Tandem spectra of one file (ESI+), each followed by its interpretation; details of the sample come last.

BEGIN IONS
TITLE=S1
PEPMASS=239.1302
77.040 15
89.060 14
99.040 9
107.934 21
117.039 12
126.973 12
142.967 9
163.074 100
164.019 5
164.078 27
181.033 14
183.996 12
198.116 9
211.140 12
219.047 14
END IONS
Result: Ion formula probably C13H19O4+. A better scan would help confirm this. Much of the strong signal is not assigned to this ion. Observed at 2.6 min.

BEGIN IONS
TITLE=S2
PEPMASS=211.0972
87.026 3
104.932 3
104.993 3
105.034 64 C7H5O+ benzoyl
106.036 10
110.106 3
124.045 3
125.004 3
125.988 11
128.079 3
133.016 4
135.991 4
141.053 3
144.953 4
144.995 4
149.061 100 C9H9O2+ (*CCOC(=O)c1ccccc1)
150.061 15
150.090 3
157.000 4
159.084 4
169.119 3
170.129 3
171.031 4
172.015 5
180.072 5
183.017 3
186.989 4
211.100 4
END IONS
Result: Likely 2-(2-Hydroxyethoxy)ethyl benzoate, O=C(OCCOCCO)c1ccccc1 (C11H14O4, [M+H]+). Likely class: Benzene and substituted derivatives. A better scan would help confirm this. (p = 0.77). Observed at 2.8 min.
Structure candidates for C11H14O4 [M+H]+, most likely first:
- 2-(2-Hydroxyethoxy)ethyl benzoate, O=C(OCCOCCO)c1ccccc1 (77%)
- not listed (23%)

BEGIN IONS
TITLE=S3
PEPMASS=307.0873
79.055 2 C6H7+
93.033 7 C6H5O+
108.043 4
109.048 3
111.044 2 C6H7O2+ (C7H8N4OS lost)
117.085 2
120.045 7 C7H6NO+ (C6H9N3O2S lost)
123.079 7 C6H9N3+•
123.116 2
124.087 26 C6H10N3+ (C7H5NO3S lost)
125.097 3
136.040 2 C7H6NO2+ (C6H9N3OS lost)
138.056 2 C7H8NO2+ (C6H7N3OS lost)
143.084 2
169.081 2
172.023 2
184.009 12
186.037 5 C11H8NS+ (C2H7N3O3 lost)
191.071 2 C11H11O3+ (C2H4N4S lost)
193.142 2
200.149 6
204.048 17 C11H10NOS+ (C2H5N3O2 lost)
213.105 4
235.087 2
241.108 12 C13H13N4O+ (H2O2S lost)
274.202 2
305.165 2
307.088 100 C13H15N4O3S+ (precursor)
END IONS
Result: Ion C13H15N4O3S+, likely [M+H]+ of C13H14N4O3S; structure open. Likely class: Benzene and substituted derivatives. (p = 0.89). Observed at 2.8 min.
Structure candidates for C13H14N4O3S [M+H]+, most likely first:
- Cc1cc(C)nc(NS(=O)(=O)c2ccc(NC=O)cc2)n1 (16%)
- C=Nc1ccc(S(=O)(=O)Nc2nc(C)cc(C)n2)cc1O (in silico) (8%)
- CC(=O)Nc1ccc(S(=O)(=O)Nc2nccc(C)n2)cc1 (6%)
- formylsulfamethin, Cc1cc(NS(=O)(=O)c2ccc(NC=O)cc2)nc(C)n1 (5%)
- C=Nc1ccc(S(=O)(=O)Nc2nc(C)cc(C)n2)c(O)c1 (in silico) (3%)
- not listed (62%)

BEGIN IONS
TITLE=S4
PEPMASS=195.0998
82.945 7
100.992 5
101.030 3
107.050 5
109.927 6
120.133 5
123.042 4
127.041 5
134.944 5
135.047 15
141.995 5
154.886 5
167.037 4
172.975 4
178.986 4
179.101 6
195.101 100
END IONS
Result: Ion formula probably C9H16NaO3+. A better scan would help confirm this. Observed at 2.7 min.

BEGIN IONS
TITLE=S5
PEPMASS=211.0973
77.041 4
78.042 3
81.033 3
81.071 4
86.041 3
105.034 42 C7H5O+ benzoyl
106.039 4
117.091 2
122.019 3
123.043 3
129.931 3
144.958 3
147.973 3
149.060 100 C9H9O2+ (*CCOC(=O)c1ccccc1)
150.063 12
155.987 3
187.991 2
188.030 2
192.100 3
198.030 2
207.147 4
209.081 3
211.097 5 C11H15O4+ (precursor)
END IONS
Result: Likely 2-(2-Hydroxyethoxy)ethyl benzoate, O=C(OCCOCCO)c1ccccc1 (C11H14O4, [M+H]+). Likely class: Benzene and substituted derivatives. A better scan would help confirm this. (p = 0.77). Observed at 2.8 min.
Structure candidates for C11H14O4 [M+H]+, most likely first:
- 2-(2-Hydroxyethoxy)ethyl benzoate, O=C(OCCOCCO)c1ccccc1 (77%)
- not listed (23%)

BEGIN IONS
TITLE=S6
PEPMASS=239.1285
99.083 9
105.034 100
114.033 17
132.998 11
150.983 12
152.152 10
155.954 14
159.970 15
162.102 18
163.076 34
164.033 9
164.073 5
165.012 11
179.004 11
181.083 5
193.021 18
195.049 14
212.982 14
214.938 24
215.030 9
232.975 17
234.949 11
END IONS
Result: Ion formula probably C13H19O4+. Much of the strong signal is not assigned to this ion. Observed at 2.6 min.

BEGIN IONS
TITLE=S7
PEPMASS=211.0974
77.036 7
81.033 8 C5H5O+ (C6H10O3 lost)
92.900 5
93.070 5 C7H9+ (C4H6O4 lost)
98.973 4
99.004 6
105.033 58 C7H5O+ benzoyl
108.989 5
110.072 5
117.089 5
124.111 5
130.980 4
134.973 5
135.046 5
149.034 5
149.060 100 C9H9O2+ (*CCOC(=O)c1ccccc1)
149.857 7
150.056 8
153.094 14
159.036 5
165.138 7
169.045 6
179.035 4
182.995 4
END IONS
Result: Likely 2-(2-Hydroxyethoxy)ethyl benzoate, O=C(OCCOCCO)c1ccccc1 (C11H14O4, [M+H]+). A better scan would help confirm this. (p = 0.77). Observed at 2.8 min.
Structure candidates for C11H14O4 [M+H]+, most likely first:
- 2-(2-Hydroxyethoxy)ethyl benzoate, O=C(OCCOCCO)c1ccccc1 (77%)
- not listed (23%)

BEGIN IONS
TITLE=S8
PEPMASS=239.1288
84.081 5
105.035 100 C7H5O+ (C6H14O3 lost)
118.984 13
123.988 16
152.985 10
156.021 7
156.922 11
160.990 9
162.030 12
163.076 51 C10H11O2+ (C3H8O2 lost)
165.987 14
168.918 7
171.018 9
181.089 7
187.008 13
197.002 11
199.061 7
201.956 10
212.991 13
219.019 11
222.144 9
END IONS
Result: Ion formula probably C13H19O4+. (p = 0.73). Observed at 2.7 min.

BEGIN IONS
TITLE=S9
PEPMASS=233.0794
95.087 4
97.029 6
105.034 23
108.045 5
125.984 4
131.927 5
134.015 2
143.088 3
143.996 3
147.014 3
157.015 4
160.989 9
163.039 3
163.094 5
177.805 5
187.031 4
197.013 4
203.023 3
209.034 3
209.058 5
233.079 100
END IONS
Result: Ion formula probably C11H14NaO4+. A better scan would help confirm this. Observed at 2.7 min.

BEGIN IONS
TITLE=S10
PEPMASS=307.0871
92.050 1 C6H6N+
93.033 3 C6H5O+
95.061 1 C5H7N2+
96.070 1
107.060 1 C6H7N2+ (*c1nc(C)cc(C)n1)
108.045 2 C6H6NO+ (C7H9N3O2S lost)
120.045 7 C7H6NO+ (*c1ccc(NC=O)cc1)
122.071 2 C6H8N3+ (*Nc1nc(C)cc(C)n1)
123.078 7 C6H9N3+•
124.087 16 C6H10N3+ (*Nc1nc(C)cc(C)n1)
125.093 1
136.039 4 C7H6NO2+ (C6H9N3OS lost)
138.055 2 C7H8NO2+ (C6H7N3OS lost)
148.052 5 C7H6N3O+ (C6H9NO2S lost)
149.056 1
184.008 7
185.098 1
186.036 7 C8H10O3S+•
187.035 1
204.045 9 C6H10N3O3S+ (C7H5N lost)
205.049 2
206.042 1
212.108 1
213.114 2 C12H13N4+ (CH2O3S lost)
241.108 5 C13H13N4O+ (H2O2S lost)
242.107 1
259.127 1
307.088 100 C13H15N4O3S+ (precursor)
END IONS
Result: Likely Cc1cc(C)nc(NS(=O)(=O)c2ccc(NC=O)cc2)n1 (C13H14N4O3S, [M+H]+). (p = 0.72). Observed at 2.8 min.
Structure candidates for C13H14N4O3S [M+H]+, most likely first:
- Cc1cc(C)nc(NS(=O)(=O)c2ccc(NC=O)cc2)n1 (72%)
- not listed (28%)

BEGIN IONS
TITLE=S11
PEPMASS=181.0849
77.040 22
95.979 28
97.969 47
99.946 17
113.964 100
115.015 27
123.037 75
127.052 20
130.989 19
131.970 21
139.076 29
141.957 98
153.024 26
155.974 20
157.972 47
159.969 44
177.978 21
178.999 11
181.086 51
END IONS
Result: Precursor loses 3 H2O to 127.052. No formula scored well. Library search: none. Observed at 2.6 min.

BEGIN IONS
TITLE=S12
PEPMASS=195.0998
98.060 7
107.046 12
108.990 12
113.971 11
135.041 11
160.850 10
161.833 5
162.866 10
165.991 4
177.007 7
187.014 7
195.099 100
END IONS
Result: Ion C9H16NaO3+, likely [M+Na]+ of C9H16O3; structure open. Observed at 2.7 min.

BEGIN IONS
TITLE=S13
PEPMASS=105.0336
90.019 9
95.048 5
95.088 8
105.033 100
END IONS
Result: Ion formula probably C7H5O+. Observed at 2.6 min.

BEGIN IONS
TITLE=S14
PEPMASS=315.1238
84.080 2
102.092 18
105.034 21 C7H5O+ benzoyl
123.118 7
149.061 100 C9H9O2+ (*CCOC(=O)c1ccccc1)
150.063 5
151.066 3
END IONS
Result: Likely Diethylene glycol dibenzoate, O=C(OCCOCCOC(=O)c1ccccc1)c1ccccc1 (C18H18O5, [M+H]+). (p = 0.82). Observed at 2.7 min.
Structure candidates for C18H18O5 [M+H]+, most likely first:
- Diethylene glycol dibenzoate, O=C(OCCOCCOC(=O)c1ccccc1)c1ccccc1 (82%)
- not listed (18%)

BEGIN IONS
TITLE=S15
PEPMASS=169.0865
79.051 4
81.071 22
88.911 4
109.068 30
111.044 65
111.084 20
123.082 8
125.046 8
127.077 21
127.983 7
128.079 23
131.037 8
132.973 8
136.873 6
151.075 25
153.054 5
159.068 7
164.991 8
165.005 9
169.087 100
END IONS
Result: Ion C9H13O3+, likely [M+H]+ of C9H12O3; structure open. Observed at 2.8 min.

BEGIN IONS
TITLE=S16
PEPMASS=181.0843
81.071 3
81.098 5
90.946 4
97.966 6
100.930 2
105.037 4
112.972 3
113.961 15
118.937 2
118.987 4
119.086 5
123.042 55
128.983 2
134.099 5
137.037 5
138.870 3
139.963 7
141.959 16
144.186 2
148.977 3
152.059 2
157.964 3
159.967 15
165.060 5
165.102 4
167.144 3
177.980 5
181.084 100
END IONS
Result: Ion formula probably C8H14NaO3+. This ion alone may not settle the call. Observed at 2.7 min.

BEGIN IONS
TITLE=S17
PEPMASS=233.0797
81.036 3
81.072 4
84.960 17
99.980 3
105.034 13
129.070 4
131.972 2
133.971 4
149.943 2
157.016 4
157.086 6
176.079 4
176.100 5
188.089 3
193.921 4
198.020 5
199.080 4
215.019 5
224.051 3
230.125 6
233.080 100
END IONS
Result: Ion formula probably C11H14NaO4+. A better scan would help confirm this. Observed at 2.7 min.

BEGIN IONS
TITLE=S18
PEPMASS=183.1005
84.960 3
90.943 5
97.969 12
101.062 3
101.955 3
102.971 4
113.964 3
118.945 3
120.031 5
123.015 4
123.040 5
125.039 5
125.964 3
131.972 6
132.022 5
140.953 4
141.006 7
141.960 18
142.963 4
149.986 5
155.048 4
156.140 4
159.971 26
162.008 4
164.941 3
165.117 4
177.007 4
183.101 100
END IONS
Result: Ion formula probably C10H15O3+. A better scan would help confirm this. Observed at 2.6 min.

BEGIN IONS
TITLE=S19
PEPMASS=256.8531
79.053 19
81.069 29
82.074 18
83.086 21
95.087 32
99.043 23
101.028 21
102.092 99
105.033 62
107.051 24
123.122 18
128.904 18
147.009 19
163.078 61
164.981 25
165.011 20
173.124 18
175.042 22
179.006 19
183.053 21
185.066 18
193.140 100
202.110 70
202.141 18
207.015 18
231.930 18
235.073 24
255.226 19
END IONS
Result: Ion formula probably C7HBrCl2Na+. Much of the strong signal is not assigned to this ion. Observed at 2.7 min.

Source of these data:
Mass spectrometer: maXis
Run type: blank
Dataset: CMI - UVA Fecal Metabolomics 10.11.2018
Keywords: CMI, GNPS, Fecal, Metabolomics
